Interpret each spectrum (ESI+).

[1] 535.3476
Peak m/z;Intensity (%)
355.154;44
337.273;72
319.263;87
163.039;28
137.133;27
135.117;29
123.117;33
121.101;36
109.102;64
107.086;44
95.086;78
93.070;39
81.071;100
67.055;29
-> Fragments with one fitting formula: 137.133 C10H17+, 135.117 C10H15+, 123.117 C9H15+, 121.101 C9H13+, 109.102 C8H13+, 107.086 C8H11+, 95.086 C7H11+, 93.070 C7H9+. Collision energy 27.5.

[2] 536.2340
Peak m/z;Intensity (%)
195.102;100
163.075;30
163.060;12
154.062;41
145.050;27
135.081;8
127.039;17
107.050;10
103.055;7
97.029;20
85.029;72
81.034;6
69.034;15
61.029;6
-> Tentatively C=CCc1cc(OC)c(OC2OC(COC3OC(CO)C(O)C(O)C3O)C(O)C(O)C2O)c(OC)c1 or a related isomer (C23H34O13, [M+NH4]+). Collision energy 27.5.
Candidates for C23H34O13 [M+NH4]+, with the chance of each: C=CCc1cc(OC)c(OC2OC(COC3OC(CO)C(O)C(O)C3O)C(O)C(O)C2O)c(OC)c1, p=23%; something else, p=77%
Peaks: 195.102: C11H15O3+; 163.075: C10H11O2+; 163.060: C6H11O5+; 154.062: C8H10O3+•; 145.050: C6H9O4+; 135.081: C9H11O+; 127.039: C6H7O3+; 107.050: C7H7O+; 103.055: C8H7+; 97.029: C5H5O2+; 85.029: C4H5O2+; 81.034: C5H5O+; 69.034: C4H5O+; 61.029: C2H5O2+

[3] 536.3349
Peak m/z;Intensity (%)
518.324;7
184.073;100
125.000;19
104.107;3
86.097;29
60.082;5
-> Likely formula C26H50NO8P ([M+H]+, ion C26H51NO8P+). Likely class: Glycerophospholipids. Collision energy 27.5.
Peaks: 518.324: C26H49NO7P+ loss of H2O; 184.073: C5H15NO4P+; 125.000: C2H6O4P+; 86.097: C5H12N+; 60.082: C3H10N+

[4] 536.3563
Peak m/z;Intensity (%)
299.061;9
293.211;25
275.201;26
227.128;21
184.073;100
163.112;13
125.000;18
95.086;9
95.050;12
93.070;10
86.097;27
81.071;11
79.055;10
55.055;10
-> Fragments with one fitting formula: 163.112 C11H15O+, 95.086 C7H11+, 95.050 C6H7O+, 93.070 C7H9+, 86.097 C5H12N+. Collision energy 27.5.

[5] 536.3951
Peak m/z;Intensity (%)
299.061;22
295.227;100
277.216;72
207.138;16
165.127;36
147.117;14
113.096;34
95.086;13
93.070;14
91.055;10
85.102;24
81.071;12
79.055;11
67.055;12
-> Best ion formula, uncertain: C31H54NO6+. Collision energy 27.5.
Peaks: 295.227: C18H31O3+; 277.216: C18H29O2+; 207.138: C13H19O2+; 165.127: C11H17O+; 147.117: C11H15+; 113.096: C7H13O+; 95.086: C7H11+; 93.070: C7H9+; 91.055: C7H7+; 85.102: C6H13+; 81.071: C6H9+; 79.055: C6H7+; 67.055: C5H7+

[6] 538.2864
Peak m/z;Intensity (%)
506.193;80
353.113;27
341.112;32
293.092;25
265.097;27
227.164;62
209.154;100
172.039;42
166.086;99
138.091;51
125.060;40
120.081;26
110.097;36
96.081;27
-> Best ion formula, uncertain: C24H44NO12+. Collision energy 27.5.
Peaks: 227.164: C13H23O3+; 209.154: C13H21O2+; 172.039: C10H6NO2+; 166.086: C9H12NO2+; 125.060: C7H9O2+

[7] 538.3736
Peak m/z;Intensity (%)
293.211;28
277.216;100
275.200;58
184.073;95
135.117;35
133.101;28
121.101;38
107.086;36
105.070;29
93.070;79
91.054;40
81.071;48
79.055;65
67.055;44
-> Fragments with one fitting formula: 135.117 C10H15+, 133.101 C10H13+, 121.101 C9H13+, 107.086 C8H11+, 105.070 C8H9+, 93.070 C7H9+, 91.054 C7H7+. Commonly read as 91.054 (benzyl or tropylium), though other structures fit. Collision energy 27.5.

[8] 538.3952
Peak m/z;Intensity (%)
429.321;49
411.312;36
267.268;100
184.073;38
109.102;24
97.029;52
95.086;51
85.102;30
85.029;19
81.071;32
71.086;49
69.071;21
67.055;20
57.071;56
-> Fragments with one fitting formula: 109.102 C8H13+, 97.029 C5H5O2+, 95.086 C7H11+, 85.102 C6H13+. Collision energy 27.5.

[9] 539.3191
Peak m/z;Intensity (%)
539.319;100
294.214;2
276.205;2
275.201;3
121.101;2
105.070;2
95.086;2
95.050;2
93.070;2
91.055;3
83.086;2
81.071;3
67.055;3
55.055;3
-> Fragments with one fitting formula: 121.101 C9H13+, 105.070 C8H9+, 95.086 C7H11+, 95.050 C6H7O+, 93.070 C7H9+, 91.055 C7H7+, 83.086 C6H11+, 81.071 C6H9+. Commonly read as 91.055 (benzyl or tropylium), though other structures fit. Collision energy 27.5.

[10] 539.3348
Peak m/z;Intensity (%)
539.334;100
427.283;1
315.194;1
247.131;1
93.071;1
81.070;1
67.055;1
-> Likely formula C31H48O6 ([M+Na]+, ion C31H48NaO6+). Collision energy 27.5.
Peaks: 539.334: C31H48NaO6+ (precursor); 427.283: C25H40NaO4+ loss of C6H8O2; 315.194: C18H28NaO3+; 247.131: C13H20NaO3+; 93.071: C7H9+; 81.070: C6H9+; 67.055: C5H7+

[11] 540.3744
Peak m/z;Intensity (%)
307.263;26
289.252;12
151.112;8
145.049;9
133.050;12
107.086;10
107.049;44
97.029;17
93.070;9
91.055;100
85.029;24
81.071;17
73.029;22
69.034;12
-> Formula candidates: C26H54NO10+, score 0.64. If right, neutral C26H50O10, [M+NH4]+. Assuming C26H54NO10+: peaks explained: 289.252 C20H33O+, 151.112 C10H15O+, 145.049 C6H9O4+, 133.050 C5H9O4+, 107.086 C8H11+, 107.049 C7H7O+, 97.029 C5H5O2+, 93.070 C7H9+, 91.055 C7H7+, 85.029 C4H5O2+, 81.071 C6H9+, 73.029 C3H5O2+, 69.034 C4H5O+. Collision energy 27.5.

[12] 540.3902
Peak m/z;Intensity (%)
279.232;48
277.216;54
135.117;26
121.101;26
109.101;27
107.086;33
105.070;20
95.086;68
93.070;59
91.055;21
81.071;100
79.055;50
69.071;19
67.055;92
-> Likely formula C30H50O7 ([M+NH4]+, ion C30H54NO7+). Collision energy 27.5.
Peaks: 279.232: C18H31O2+; 277.216: C18H29O2+; 135.117: C10H15+; 121.101: C9H13+; 109.101: C8H13+; 107.086: C8H11+; 105.070: C8H9+; 95.086: C7H11+; 93.070: C7H9+; 91.055: C7H7+; 81.071: C6H9+; 79.055: C6H7+; 69.071: C5H9+; 67.055: C5H7+

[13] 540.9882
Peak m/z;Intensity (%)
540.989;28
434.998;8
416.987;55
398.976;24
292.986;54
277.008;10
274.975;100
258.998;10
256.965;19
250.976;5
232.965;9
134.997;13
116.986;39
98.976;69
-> Reads as inorganic or metal-containing ion. Collision energy 27.5.

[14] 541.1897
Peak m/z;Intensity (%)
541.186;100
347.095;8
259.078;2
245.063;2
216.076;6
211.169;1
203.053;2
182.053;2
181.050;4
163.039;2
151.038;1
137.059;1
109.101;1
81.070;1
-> Fragments with one fitting formula: 109.101 C8H13+, 81.070 C6H9+. Collision energy 27.5.

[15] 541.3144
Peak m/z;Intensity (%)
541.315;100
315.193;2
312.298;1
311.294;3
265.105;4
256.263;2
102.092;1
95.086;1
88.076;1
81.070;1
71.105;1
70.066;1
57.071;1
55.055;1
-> Fragments with one fitting formula: 102.092 C5H12NO+, 95.086 C7H11+, 88.076 C4H10NO+, 81.070 C6H9+, 70.066 C4H8N+. Commonly read as 70.066 (proline immonium), though other structures fit. Collision energy 27.5.

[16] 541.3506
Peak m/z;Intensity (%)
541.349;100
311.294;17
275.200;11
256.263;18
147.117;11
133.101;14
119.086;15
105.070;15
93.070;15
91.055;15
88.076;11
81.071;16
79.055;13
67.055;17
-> Fragments with one fitting formula: 147.117 C11H15+, 133.101 C10H13+, 119.086 C9H11+, 105.070 C8H9+, 93.070 C7H9+, 91.055 C7H7+, 88.076 C4H10NO+. Commonly read as 91.055 (benzyl or tropylium), though other structures fit. Collision energy 27.5.

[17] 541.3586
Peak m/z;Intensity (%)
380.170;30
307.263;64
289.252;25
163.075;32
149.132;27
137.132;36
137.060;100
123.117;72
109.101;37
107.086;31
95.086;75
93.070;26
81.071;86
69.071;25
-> Best ion formula, uncertain: C26H53O11+. Collision energy 27.5.
Peaks: 289.252: C20H33O+; 163.075: C10H11O2+; 149.132: C11H17+; 137.132: C10H17+; 137.060: C8H9O2+; 123.117: C9H15+; 109.101: C8H13+; 107.086: C8H11+; 95.086: C7H11+; 93.070: C7H9+; 81.071: C6H9+; 69.071: C5H9+

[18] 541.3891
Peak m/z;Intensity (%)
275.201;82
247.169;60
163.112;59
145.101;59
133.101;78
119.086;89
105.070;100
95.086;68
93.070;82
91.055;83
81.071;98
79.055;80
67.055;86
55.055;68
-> Fragments with one fitting formula: 163.112 C11H15O+, 145.101 C11H13+, 133.101 C10H13+, 119.086 C9H11+, 105.070 C8H9+, 95.086 C7H11+, 93.070 C7H9+, 91.055 C7H7+. Commonly read as 91.055 (benzyl or tropylium), though other structures fit. Collision energy 27.5.

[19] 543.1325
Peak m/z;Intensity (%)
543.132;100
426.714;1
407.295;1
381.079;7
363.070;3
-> Likely formula C21H28O15 ([M+Na]+, ion C21H28NaO15+). Collision energy 27.5.
Peaks: 543.132: C21H28NaO15+ (precursor); 381.079: C15H18NaO10+ loss of C6H10O5; 363.070: C15H16NaO9+ loss of C6H12O6

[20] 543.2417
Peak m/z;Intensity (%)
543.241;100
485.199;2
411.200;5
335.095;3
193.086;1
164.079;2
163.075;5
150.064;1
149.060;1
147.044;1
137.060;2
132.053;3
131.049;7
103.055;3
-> Losses from the precursor: C5H8O4 to 411.200. Fragments with one fitting formula: 103.055 C8H7+. Collision energy 27.5.

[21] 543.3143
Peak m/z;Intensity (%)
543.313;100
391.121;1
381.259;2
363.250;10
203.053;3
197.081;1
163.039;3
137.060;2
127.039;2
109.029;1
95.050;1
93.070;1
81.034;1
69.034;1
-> Likely formula C26H48O10 ([M+Na]+, ion C26H48NaO10+). Collision energy 27.5.
Peaks: 543.313: C26H48NaO10+ (precursor); 203.053: C6H12NaO6+; 197.081: C10H13O4+; 163.039: C9H7O3+; 137.060: C8H9O2+; 127.039: C6H7O3+; 109.029: C6H5O2+; 95.050: C6H7O+; 93.070: C7H9+; 81.034: C5H5O+; 69.034: C4H5O+

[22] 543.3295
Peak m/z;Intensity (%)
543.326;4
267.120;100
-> Formula candidates: C30H48NaO7+, score 0.67. If right, neutral C30H48O7, [M+Na]+. Collision energy 27.5.

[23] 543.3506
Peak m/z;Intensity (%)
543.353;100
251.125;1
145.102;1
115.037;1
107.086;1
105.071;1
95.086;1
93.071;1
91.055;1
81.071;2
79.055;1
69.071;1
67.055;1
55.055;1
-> Best ion formula, uncertain: C33H51O4S+. Collision energy 27.5.
Peaks: 543.353: C33H51O4S+ (precursor); 145.102: C11H13+; 107.086: C8H11+; 105.071: C8H9+; 95.086: C7H11+; 93.071: C7H9+; 91.055: C7H7+; 81.071: C6H9+; 79.055: C6H7+; 69.071: C5H9+; 67.055: C5H7+; 55.055: C4H7+

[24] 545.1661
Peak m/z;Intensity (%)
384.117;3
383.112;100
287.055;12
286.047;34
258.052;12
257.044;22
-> Best ion formula, uncertain: C27H29O12+. Collision energy 27.5.
Peaks: 383.112: C21H19O7+ loss of C6H10O5; 286.047: C15H10O6+•; 258.052: C14H10O5+•; 257.044: C14H9O5+

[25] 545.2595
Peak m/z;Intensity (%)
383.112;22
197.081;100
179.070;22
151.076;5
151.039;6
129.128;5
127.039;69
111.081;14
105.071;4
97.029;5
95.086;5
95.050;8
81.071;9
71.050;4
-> Likely formula C26H40O12 ([M+H]+, ion C26H41O12+). Collision energy 27.5.
Peaks: 197.081: C10H13O4+; 179.070: C10H11O3+; 151.076: C9H11O2+; 151.039: C8H7O3+; 129.128: C8H17O+; 127.039: C6H7O3+; 111.081: C7H11O+; 105.071: C8H9+; 97.029: C5H5O2+; 95.086: C7H11+; 95.050: C6H7O+; 81.071: C6H9+; 71.050: C4H7O+

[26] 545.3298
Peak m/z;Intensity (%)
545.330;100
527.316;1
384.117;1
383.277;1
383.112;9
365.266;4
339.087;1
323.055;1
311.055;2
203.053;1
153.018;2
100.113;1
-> Losses from the precursor: C6H10O5 to 383.277, C6H12O6 to 365.266. Fragments with one fitting formula: 100.113 C6H14N+. Collision energy 27.5.

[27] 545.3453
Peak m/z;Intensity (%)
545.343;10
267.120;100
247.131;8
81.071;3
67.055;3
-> Formula candidates: C30H50NaO7+, score 0.59. If right, neutral C30H50O7, [M+Na]+. Assuming C30H50NaO7+: assigned ions: 267.120 C12H20NaO5+, 247.131 C13H20NaO3+. Collision energy 27.5.

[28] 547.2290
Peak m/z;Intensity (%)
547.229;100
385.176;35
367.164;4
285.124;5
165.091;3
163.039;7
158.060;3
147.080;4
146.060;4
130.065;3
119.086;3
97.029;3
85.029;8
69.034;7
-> Likely formula C27H34N2O10 ([M+H]+, ion C27H35N2O10+). Collision energy 27.5.
Peaks: 547.229: C27H35N2O10+ (precursor); 385.176: C21H25N2O5+ loss of C6H10O5; 367.164: C18H25NO7+•; 285.124: C16H17N2O3+; 165.091: C10H13O2+; 163.039: C9H7O3+; 158.060: C10H8NO+; 147.080: C10H11O+; 146.060: C9H8NO+; 130.065: C9H8N+; 119.086: C9H11+; 97.029: C5H5O2+; 85.029: C4H5O2+; 69.034: C4H5O+

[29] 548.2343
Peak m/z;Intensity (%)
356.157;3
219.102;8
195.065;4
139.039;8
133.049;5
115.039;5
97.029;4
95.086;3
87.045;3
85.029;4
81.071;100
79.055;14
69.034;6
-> Fragments with one fitting formula: 139.039 C7H7O3+, 115.039 C5H7O3+. Collision energy 27.5.
